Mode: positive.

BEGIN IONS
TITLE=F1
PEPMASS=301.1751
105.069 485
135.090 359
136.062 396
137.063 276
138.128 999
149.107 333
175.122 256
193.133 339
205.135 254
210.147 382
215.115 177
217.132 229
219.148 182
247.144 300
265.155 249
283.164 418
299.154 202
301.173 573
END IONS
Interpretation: Neutral losses: H2O to 283.164, 2 H2O to 265.155, 3 H2O to 247.144. Ranked ion formulas (unconfirmed): C14H25N2O5+ (score 0.87, explains 83%). The first would be C14H24N2O5 as [M+H]+. Under C14H25N2O5+: fragment formulas: 283.164 C14H23N2O4+, 265.155 C14H21N2O3+, 247.144 C14H19N2O2+, 219.148 C13H19N2O+, 217.132 C13H17N2O+, 210.147 C12H20NO2+, 205.135 C12H17N2O+, 193.133 C11H17N2O+, 175.122 C11H15N2+, 149.107 C9H13N2+, 138.128 C9H16N+, 105.069 C8H9+. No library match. Retention time: 60 s.

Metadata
Source: Solanum tuberosum
Mass spectrometer: maXis
Preparation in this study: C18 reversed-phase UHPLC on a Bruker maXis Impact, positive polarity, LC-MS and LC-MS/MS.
Run details: method: C18 RP-UHPLC, positive mode, maXis Impact
Title: Food potato 2018
Tags: Food, potato
Repository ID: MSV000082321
